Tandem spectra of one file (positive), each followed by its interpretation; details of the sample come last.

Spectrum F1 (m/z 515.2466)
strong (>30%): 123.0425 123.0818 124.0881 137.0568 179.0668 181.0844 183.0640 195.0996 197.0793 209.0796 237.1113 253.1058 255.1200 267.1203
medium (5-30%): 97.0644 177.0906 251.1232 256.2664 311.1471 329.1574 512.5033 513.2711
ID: Best ion formula, uncertain: C21H35N6O9+. This spectrum alone may not be enough to confirm it. Observed at 631 s.
Peaks:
  m/z 97.0644 C6H9O+

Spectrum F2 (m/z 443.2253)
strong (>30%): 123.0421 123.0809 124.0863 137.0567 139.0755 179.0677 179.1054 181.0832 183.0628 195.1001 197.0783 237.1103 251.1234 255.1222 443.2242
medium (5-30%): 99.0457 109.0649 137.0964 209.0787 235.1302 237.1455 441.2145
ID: C20H36NaO9+; most likely C20H36O9 as [M+Na]+. No structure assigned. Observed at 632 s.
Peaks:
  m/z 99.0457 C5H7O2+
  m/z 109.0649 C7H9O+
  m/z 137.0964 C9H13O+
  m/z 139.0755 C8H11O2+
  m/z 237.1455 C12H22NaO3+
  m/z 251.1234 C12H20NaO4+
  m/z 443.2242 C20H36NaO9+ (precursor)

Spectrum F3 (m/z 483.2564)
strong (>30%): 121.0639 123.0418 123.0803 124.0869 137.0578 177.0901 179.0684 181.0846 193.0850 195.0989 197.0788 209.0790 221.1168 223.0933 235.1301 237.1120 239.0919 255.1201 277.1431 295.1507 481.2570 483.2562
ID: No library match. Ranked ion formulas (unconfirmed): C23H40NaO9+ (95% of fragment height). Observed at 632 s.

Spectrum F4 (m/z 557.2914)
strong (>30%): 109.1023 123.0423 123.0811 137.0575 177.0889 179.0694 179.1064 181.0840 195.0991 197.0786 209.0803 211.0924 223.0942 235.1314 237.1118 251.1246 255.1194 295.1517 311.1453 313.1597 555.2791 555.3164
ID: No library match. Ranked ion formulas (unconfirmed): C26H46NaO11+ (100% of fragment height). Fragments with one fitting formula: 109.1023 C8H13+. Observed at 634 s.

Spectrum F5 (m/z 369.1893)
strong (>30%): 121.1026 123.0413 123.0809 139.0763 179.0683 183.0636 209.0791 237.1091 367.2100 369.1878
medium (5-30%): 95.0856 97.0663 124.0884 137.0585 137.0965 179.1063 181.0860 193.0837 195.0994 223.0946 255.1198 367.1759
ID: Best ion formula, uncertain: C17H30NaO7+. This scan alone may not settle the call. Observed at 635 s.
Peaks:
  m/z 95.0856 C7H11+
  m/z 97.0663 C6H9O+
  m/z 121.1026 C9H13+
  m/z 137.0965 C9H13O+
  m/z 139.0763 C8H11O2+
  m/z 179.1063 C11H15O2+
  m/z 223.0946 C10H16NaO4+
  m/z 369.1878 C17H30NaO7+ (precursor)

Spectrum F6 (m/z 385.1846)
strong (>30%): 123.0419 123.0807 181.0838 183.0629 255.1206
medium (5-30%): 97.0654 109.0655 113.0598 121.1012 123.1180 124.0867 137.0594 137.0970 139.0743 165.0532 173.1309 177.0909 179.0683 179.1061 195.0992 237.1114 256.1267
ID: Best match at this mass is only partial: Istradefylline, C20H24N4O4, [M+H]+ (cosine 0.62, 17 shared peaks). Ranked ion formulas (unconfirmed): C17H30NaO8+ (100% of fragment height). Fragments with one fitting formula: 123.1180 C9H15+. Observed at 641 s.

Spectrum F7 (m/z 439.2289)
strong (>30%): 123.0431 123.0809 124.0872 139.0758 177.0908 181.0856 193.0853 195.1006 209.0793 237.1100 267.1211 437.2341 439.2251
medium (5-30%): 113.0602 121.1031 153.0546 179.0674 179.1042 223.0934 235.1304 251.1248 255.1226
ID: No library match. No confident formula. Observed at 643 s.

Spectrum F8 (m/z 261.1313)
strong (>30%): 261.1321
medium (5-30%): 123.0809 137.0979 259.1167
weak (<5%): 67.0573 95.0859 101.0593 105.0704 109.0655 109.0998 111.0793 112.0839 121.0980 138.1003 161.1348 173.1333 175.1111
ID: Best ion formula, uncertain: C12H21O6+. This scan alone may not settle the call. Observed at 643 s.

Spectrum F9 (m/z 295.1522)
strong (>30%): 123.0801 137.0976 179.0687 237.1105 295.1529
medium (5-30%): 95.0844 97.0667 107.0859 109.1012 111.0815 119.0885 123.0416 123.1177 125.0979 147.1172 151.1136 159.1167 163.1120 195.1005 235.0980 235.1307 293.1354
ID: C14H24NaO5+; most likely C14H24O5 as [M+Na]+. No structure assigned. This scan alone may not settle the call. Observed at 644 s.
Peaks:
  m/z 107.0859 C8H11+
  m/z 109.1012 C8H13+
  m/z 111.0815 C7H11O+
  m/z 123.1177 C9H15+
  m/z 137.0976 C9H13O+
  m/z 147.1172 C11H15+
  m/z 159.1167 C12H15+
  m/z 163.1120 C11H15O+

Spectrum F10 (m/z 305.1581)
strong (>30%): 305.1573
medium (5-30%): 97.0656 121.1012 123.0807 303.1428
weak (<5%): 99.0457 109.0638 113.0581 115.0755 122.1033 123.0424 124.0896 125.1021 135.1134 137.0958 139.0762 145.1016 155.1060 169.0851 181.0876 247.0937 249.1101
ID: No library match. Ranked ion formulas (unconfirmed): C14H25O7+ (84% of fragment height). Fragments with one fitting formula: 145.1016 C11H13+, 99.0457 C5H7O2+. Observed at 644 s.

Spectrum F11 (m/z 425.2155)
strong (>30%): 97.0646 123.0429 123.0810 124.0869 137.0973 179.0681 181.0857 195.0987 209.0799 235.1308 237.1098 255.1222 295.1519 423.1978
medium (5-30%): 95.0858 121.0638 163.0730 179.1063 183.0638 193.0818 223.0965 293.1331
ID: Best ion formula, uncertain: C20H34NaO8+. This spectrum alone may not be enough to confirm it. Observed at 647 s.
Peaks:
  m/z 95.0858 C7H11+
  m/z 97.0646 C6H9O+
  m/z 137.0973 C9H13O+
  m/z 163.0730 C8H12NaO2+
  m/z 179.1063 C11H15O2+
  m/z 293.1331 C14H22NaO5+

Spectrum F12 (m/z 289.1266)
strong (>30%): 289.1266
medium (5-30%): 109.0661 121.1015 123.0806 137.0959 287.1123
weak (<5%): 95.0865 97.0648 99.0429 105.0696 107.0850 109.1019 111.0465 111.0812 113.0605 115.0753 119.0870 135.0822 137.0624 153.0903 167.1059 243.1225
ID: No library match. Ranked ion formulas (unconfirmed): C17H21O2S+ (96% of fragment height). Precursor loses CH2O2 to 243.1225. Fragments with one fitting formula: 121.1015 C9H13+, 109.1019 C8H13+, 109.0661 C7H9O+, 95.0865 C7H11+. Observed at 648 s.

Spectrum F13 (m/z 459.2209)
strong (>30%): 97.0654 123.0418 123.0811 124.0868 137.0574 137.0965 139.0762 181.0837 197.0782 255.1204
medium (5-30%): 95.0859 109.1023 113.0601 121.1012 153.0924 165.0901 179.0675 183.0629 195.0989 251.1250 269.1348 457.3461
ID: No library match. Ranked ion formulas (unconfirmed): C20H36NaO10+ (96% of fragment height). Fragments with one fitting formula: 109.1023 C8H13+, 95.0859 C7H11+. Observed at 652 s.

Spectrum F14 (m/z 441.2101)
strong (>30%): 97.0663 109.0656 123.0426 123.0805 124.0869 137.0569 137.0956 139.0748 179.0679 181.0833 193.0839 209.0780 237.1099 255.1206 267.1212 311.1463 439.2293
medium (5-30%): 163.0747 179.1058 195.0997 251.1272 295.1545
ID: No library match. No confident formula. Fragments with one fitting formula: 97.0663 C6H9O+. Observed at 658 s.

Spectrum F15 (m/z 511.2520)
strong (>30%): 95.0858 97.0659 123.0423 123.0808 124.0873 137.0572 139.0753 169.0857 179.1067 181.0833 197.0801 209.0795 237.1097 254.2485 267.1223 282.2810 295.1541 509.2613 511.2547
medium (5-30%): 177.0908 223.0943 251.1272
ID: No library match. No confident formula. Fragments with one fitting formula: 95.0858 C7H11+. Observed at 659 s.

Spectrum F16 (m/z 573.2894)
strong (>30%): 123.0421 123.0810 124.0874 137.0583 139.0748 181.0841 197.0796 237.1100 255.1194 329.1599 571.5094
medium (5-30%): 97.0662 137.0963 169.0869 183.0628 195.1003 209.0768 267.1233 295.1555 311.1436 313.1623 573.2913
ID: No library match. No confident formula. Fragments with one fitting formula: 97.0662 C6H9O+. Observed at 660 s.

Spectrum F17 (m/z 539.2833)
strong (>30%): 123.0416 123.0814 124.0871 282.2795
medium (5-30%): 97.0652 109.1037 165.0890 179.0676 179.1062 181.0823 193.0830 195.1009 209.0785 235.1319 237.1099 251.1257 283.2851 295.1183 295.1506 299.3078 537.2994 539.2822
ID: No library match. No confident formula. Observed at 661 s.

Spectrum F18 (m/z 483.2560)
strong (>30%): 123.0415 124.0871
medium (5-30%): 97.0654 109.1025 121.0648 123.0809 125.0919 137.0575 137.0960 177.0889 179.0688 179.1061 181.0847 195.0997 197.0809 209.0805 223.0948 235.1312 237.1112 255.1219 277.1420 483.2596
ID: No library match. No confident formula. Fragments with one fitting formula: 109.1025 C8H13+. Observed at 663 s.

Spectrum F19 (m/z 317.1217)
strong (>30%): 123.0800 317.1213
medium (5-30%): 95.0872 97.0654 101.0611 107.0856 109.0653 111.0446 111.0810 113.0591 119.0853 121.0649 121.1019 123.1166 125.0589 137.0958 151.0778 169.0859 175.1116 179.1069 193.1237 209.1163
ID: Best ion formula, uncertain: C14H21O8+. This spectrum alone may not be enough to confirm it. Observed at 663 s.
Peaks:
  m/z 95.0872 C7H11+
  m/z 97.0654 C6H9O+
  m/z 101.0611 C5H9O2+
  m/z 107.0856 C8H11+
  m/z 109.0653 C7H9O+
  m/z 111.0446 C6H7O2+
  m/z 111.0810 C7H11O+
  m/z 113.0591 C6H9O2+
  m/z 119.0853 C9H11+
  m/z 121.1019 C9H13+
  m/z 123.1166 C9H15+
  m/z 125.0589 C7H9O2+
  m/z 137.0958 C9H13O+
  m/z 169.0859 C9H13O3+
  m/z 175.1116 C12H15O+
  m/z 179.1069 C11H15O2+
  m/z 193.1237 C12H17O2+
  m/z 209.1163 C12H17O3+
  m/z 317.1213 C14H21O8+ (precursor)

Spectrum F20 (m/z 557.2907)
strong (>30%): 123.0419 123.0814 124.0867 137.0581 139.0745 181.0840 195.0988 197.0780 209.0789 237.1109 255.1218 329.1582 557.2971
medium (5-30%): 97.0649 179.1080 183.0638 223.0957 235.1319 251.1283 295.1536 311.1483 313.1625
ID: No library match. Ranked ion formulas (unconfirmed): C26H46NaO11+ (100% of fragment height). Observed at 667 s.

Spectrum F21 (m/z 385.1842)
strong (>30%): 123.0423 123.0809 124.0862 137.0598 181.0832 183.0632 255.1199
medium (5-30%): 107.0858 121.0634 121.1016 125.0223 137.0958 139.0760 153.0938 155.0708 165.0526 169.0870 179.1060 195.1023 197.0800 237.1099 383.2072
ID: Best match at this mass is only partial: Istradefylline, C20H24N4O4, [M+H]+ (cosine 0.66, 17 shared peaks). Ranked ion formulas (unconfirmed): C17H30NaO8+ (100% of fragment height). Fragments with one fitting formula: 121.1016 C9H13+, 107.0858 C8H11+. Observed at 672 s.

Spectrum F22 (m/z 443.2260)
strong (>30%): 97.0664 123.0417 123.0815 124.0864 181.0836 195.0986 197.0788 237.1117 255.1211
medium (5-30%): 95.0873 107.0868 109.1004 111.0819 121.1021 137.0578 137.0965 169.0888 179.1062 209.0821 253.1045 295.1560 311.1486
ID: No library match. No confident formula. Fragments with one fitting formula: 121.1021 C9H13+, 111.0819 C7H11O+, 107.0868 C8H11+, 97.0664 C6H9O+. Observed at 672 s.

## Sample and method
Instrument: maXis
Method: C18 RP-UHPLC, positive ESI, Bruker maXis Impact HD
Run type: blank
Data set: feeding study
